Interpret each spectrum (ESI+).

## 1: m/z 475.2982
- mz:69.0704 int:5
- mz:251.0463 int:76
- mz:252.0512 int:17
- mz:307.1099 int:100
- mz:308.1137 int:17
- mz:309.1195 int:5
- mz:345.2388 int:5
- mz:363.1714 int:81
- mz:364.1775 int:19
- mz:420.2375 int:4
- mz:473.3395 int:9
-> C28H44O4P+; most likely C28H43O4P as [M+H]+. No structure assigned. Observed at 510 s.
Candidates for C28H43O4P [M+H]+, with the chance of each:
  bis(2,4-ditert-butylphenyl) hydrogen phosphate, CC(C)(C)c1ccc(OP(=O)(O)Oc2ccc(C(C)(C)C)cc2C(C)(C)C)c(C(C)(C)C)c1, p=0.30
  bis(2,6-ditert-butylphenyl) hydrogen phosphate, CC(C)(C)c1cccc(C(C)(C)C)c1OP(=O)(O)Oc1c(C(C)(C)C)cccc1C(C)(C)C, p=0.07
  CC(C)(C)CC(C)(C)c1ccc(OP(=O)(O)Oc2ccc(C(C)(C)CC(C)(C)C)cc2)cc1, p=0.04
  bis(3,5-ditert-butylphenyl) hydrogen phosphate, CC(C)(C)c1cc(OP(=O)(O)Oc2cc(C(C)(C)C)cc(C(C)(C)C)c2)cc(C(C)(C)C)c1, p=0.03
  not listed, p=0.56
Assigned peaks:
  69.0704: C5H9+
  251.0463: C12H12O4P+
  307.1099: C16H20O4P+
  363.1714: C20H28O4P+

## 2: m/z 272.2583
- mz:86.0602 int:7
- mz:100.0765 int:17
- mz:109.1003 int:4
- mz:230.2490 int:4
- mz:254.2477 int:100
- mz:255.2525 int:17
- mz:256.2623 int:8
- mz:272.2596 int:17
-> C16H34NO2+; most likely C16H33NO2 as [M+H]+. No structure assigned. Observed at 352 s.
Candidates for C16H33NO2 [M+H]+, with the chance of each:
  CCCCCCCCCCCCN1CCOC(O)C1 (in silico), p=0.11
  not listed, p=0.89
Assigned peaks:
  86.0602: C4H8NO+
  100.0765: C5H10NO+
  109.1003: C8H13+
  254.2477: C16H32NO+ (H2O lost)
  272.2596: C16H34NO2+ (precursor)

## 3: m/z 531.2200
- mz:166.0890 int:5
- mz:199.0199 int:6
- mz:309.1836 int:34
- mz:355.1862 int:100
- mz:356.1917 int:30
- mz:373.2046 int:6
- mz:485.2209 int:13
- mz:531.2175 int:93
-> C26H36NaO10+; most likely C26H36O10 as [M+Na]+. No structure assigned. Observed at 358 s.

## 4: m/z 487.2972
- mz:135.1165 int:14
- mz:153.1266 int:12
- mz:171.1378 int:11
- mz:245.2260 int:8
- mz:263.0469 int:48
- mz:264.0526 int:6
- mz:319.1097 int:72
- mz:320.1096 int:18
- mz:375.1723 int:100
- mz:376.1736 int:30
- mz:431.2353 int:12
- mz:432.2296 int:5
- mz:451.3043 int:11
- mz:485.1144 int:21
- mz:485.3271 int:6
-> Tentatively CC(C)(C)c1cc2c(c(C(C)(C)C)c1)OP(=O)(O)Oc1c(cc(C(C)(C)C)cc1C(C)(C)C)C2 (C29H43O4P, [M+H]+). Observed at 498 s.
Candidates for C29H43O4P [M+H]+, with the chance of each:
  CC(C)(C)c1cc2c(c(C(C)(C)C)c1)OP(=O)(O)Oc1c(cc(C(C)(C)C)cc1C(C)(C)C)C2, p=0.57
  not listed, p=0.43
Assigned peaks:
  135.1165: C10H15+
  153.1266: C10H17O+
  245.2260: C18H29+
  263.0469: C13H12O4P+
  319.1097: C17H20O4P+
  375.1723: C21H28O4P+
  431.2353: C25H36O4P+ (C4H8 lost)

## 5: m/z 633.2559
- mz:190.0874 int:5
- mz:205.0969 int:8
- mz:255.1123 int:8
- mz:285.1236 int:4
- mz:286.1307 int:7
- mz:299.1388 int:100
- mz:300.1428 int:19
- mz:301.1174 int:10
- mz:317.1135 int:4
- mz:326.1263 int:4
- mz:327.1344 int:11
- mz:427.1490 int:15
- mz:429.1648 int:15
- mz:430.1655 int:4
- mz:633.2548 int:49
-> Ion formula probably C33H37N4O9+. Observed at 346 s.
Assigned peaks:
  205.0969: C11H13N2O2+
  255.1123: C15H15N2O2+
  285.1236: C16H17N2O3+
  299.1388: C17H19N2O3+
  301.1174: C16H17N2O4+
  317.1135: C16H17N2O5+
  327.1344: C18H19N2O4+
  427.1490: C22H23N2O7+
  429.1648: C22H25N2O7+
  633.2548: C33H37N4O9+ (precursor)

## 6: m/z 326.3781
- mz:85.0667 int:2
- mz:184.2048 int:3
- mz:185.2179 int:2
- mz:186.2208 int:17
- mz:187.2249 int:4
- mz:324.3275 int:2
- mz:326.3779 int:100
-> Tentative formulas, best first: C22H48N+, score 0.37. Observed at 475 s.

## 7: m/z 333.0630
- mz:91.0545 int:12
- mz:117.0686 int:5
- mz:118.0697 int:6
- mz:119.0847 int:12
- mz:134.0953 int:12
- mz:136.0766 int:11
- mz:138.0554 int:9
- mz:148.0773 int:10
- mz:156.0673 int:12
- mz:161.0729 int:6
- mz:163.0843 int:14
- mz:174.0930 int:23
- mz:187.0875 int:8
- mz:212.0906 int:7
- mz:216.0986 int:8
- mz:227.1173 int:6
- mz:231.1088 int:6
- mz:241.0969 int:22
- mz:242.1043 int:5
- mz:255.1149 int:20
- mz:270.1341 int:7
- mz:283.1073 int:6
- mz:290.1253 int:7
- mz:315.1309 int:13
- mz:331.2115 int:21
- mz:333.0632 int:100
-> The ion is C12H14N4NaO4S+. Another ion of the same compound would help confirm this. Observed at 264 s.

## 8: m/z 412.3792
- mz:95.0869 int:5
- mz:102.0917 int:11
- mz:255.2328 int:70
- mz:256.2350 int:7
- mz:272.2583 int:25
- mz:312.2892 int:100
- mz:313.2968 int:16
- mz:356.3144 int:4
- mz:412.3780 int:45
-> C25H50NO3+; most likely C25H49NO3 as [M+H]+. No structure assigned. Likely class: Fatty Acyls. Observed at 426 s.
Candidates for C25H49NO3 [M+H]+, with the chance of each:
  CCCCCCCCCCCCCC(=O)OCCN1C(C)(C)CC(O)CC1(C)C (in silico), p=0.18
  not listed, p=0.82
Assigned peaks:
  102.0917: C5H12NO+
  255.2328: C16H31O2+
  272.2583: C16H34NO2+
  312.2892: C19H38NO2+
  356.3144: C21H42NO3+ (C4H8 lost)
  412.3780: C25H50NO3+ (precursor)

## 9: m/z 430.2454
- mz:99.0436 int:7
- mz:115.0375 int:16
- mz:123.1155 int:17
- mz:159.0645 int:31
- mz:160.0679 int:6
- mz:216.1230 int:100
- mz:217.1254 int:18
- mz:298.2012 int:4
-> Likely COC(=O)CCC(=O)OCCN1C(C)(C)CC(OC(=O)CCC(=O)OC)CC1(C)C (C21H35NO8, [M+H]+). Likely class: Carboxylic acids and derivatives. Observed at 236 s.
Candidates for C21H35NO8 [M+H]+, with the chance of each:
  COC(=O)CCC(=O)OCCN1C(C)(C)CC(OC(=O)CCC(=O)OC)CC1(C)C, p=0.78
  not listed, p=0.22
Assigned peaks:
  99.0436: C5H7O2+
  159.0645: C7H11O4+ (piece *CCOC(=O)CCC(=O)OC)
  216.1230: C10H18NO4+
  298.2012: C16H28NO4+

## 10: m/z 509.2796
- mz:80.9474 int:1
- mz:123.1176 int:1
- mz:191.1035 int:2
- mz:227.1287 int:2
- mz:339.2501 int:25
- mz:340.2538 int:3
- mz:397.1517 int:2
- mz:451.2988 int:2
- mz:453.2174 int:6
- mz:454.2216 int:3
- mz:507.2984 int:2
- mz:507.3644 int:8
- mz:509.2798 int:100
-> Ion formula probably C29H43NaO4P+. Another ion of the same compound would help confirm this. Observed at 492 s.

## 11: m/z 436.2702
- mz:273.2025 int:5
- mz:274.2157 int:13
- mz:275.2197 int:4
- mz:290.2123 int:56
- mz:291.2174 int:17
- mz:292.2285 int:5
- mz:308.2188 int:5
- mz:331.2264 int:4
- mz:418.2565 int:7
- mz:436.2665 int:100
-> Mass differences fit C6H10O4 to 290.2123. Observed at 290 s.

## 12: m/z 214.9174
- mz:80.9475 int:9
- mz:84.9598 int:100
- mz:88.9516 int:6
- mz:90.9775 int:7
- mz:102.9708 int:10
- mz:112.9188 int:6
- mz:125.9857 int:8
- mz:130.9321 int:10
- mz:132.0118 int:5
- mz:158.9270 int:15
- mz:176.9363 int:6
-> Reads as inorganic or metal-containing ion. Observed at 13 s.

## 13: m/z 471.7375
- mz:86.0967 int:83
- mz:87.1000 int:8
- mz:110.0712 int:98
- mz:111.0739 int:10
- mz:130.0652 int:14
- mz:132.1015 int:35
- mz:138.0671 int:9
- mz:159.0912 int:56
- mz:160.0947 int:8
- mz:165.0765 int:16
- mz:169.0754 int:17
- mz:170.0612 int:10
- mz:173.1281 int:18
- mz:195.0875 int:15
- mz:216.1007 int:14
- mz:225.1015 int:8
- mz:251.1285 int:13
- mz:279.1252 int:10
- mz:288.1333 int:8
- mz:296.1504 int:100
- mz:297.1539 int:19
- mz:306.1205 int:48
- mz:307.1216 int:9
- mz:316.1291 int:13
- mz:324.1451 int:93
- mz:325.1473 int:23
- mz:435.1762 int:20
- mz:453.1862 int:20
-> Low-mass fragments fit 159.0912 C10H11N2+, 130.0652 C9H8N+, 110.0712 C5H8N3+, 86.0967 C5H12N+. Commonly read as 159.0912 (tryptophan immonium), 110.0712 (histidine immonium), 86.0967 (leucine or isoleucine immonium), though other structures fit. Observed at 238 s.

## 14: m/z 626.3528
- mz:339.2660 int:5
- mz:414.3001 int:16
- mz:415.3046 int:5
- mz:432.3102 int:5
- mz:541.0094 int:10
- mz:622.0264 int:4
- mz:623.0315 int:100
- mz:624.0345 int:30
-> C32H52NO11+; most likely C32H51NO11 as [M+H]+. No structure assigned. Much of the strong signal is not assigned to this ion. Observed at 321 s.

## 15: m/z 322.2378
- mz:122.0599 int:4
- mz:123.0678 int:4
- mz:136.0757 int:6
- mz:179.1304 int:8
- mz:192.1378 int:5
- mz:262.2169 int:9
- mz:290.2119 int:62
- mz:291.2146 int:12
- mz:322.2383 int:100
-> [M+H]+ of C19H31NO3; a weak lead is methyl 12-(5-hydroxy-6-methyl-2-pyridinyl)dodecanoate, COC(=O)CCCCCCCCCCCc1ccc(O)c(C)n1 or something close to it. Observed at 318 s.
Candidates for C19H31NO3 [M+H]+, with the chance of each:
  methyl 12-(5-hydroxy-6-methyl-2-pyridinyl)dodecanoate, COC(=O)CCCCCCCCCCCc1ccc(O)c(C)n1, p=0.27
  not listed, p=0.73
Assigned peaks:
  122.0599: C7H8NO+
  136.0757: C8H10NO+
  179.1304: C11H17NO+•
  192.1378: C12H18NO+
  262.2169: C17H28NO+ (C2H4O2 lost)
  290.2119: C18H28NO2+ (CH4O lost)
  322.2383: C19H32NO3+ (precursor)

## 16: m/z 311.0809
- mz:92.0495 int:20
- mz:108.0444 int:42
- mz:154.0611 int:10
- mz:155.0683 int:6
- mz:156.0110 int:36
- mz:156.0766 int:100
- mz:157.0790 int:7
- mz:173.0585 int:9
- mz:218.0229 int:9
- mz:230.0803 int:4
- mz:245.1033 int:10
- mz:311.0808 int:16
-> Likely Sulfadimethoxine, COc1cc(NS(=O)(=O)c2ccc(N)cc2)nc(OC)n1 (C12H14N4O4S, [M+H]+). Likely class: Benzene and substituted derivatives. Observed at 264 s.
Candidates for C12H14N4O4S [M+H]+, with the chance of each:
  Sulfadimethoxine, COc1cc(NS(=O)(=O)c2ccc(N)cc2)nc(OC)n1, p=0.79
  sulphamoprine, COc1cc(OC)nc(NS(=O)(=O)c2ccc(N)cc2)n1, p=0.09
  Sulfadoxine, COc1ncnc(NS(=O)(=O)c2ccc(N)cc2)c1OC, p=0.05
  not listed, p=0.07
Assigned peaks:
  92.0495: C6H6N+ (piece *c1ccc(N)cc1)
  108.0444: C6H6NO+
  154.0611: C6H8N3O2+ (piece *Nc1cc(OC)nc(OC)n1)
  156.0110: C6H6NO2S+ (piece *S(=O)(=O)c1ccc(N)cc1)
  156.0766: C6H10N3O2+ (piece *Nc1cc(OC)nc(OC)n1)
  218.0229: C6H8N3O4S+ (piece *S(=O)(=O)Nc1cc(OC)nc(OC)n1)
  245.1033: C12H13N4O2+ (H2O2S lost)
  311.0808: C12H15N4O4S+ (precursor)

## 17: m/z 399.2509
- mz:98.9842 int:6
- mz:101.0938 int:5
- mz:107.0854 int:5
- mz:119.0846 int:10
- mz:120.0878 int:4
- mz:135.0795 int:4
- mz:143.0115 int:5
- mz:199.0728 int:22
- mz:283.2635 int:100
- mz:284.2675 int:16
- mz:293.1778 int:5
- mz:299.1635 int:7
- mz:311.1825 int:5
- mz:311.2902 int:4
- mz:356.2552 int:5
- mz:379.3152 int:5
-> Ion formula probably C18H40O7P+. Much of the strong signal is not assigned to this ion. Observed at 439 s.

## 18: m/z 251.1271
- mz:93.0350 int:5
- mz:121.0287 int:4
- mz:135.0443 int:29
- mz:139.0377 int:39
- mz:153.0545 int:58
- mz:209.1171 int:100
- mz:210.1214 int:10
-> C14H19O4+; most likely C14H18O4 as [M+H]+. No structure assigned. Observed at 357 s.
Assigned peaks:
  121.0287: C7H5O2+
  135.0443: C8H7O2+
  153.0545: C8H9O3+ (C6H10O lost)
  209.1171: C12H17O3+ (C2H2O lost)

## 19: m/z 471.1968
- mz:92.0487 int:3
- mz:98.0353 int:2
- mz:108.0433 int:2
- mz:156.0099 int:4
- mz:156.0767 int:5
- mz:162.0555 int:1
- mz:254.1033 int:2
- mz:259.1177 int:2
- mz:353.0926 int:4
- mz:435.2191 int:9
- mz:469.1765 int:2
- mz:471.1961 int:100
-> Mass differences fit HCl to 435.2191. Low-mass fragments fit 156.0767 C6H10N3O2+. Observed at 226 s.

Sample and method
Organism or sample type: Homo sapiens
MS platform: maXis
Study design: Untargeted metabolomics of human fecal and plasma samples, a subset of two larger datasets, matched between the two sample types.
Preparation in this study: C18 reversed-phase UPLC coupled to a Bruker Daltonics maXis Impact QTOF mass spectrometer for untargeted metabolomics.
Method: C18 RP-UPLC, Bruker maXis Impact
Dataset: ONR Fecal match - ONR Plasma match
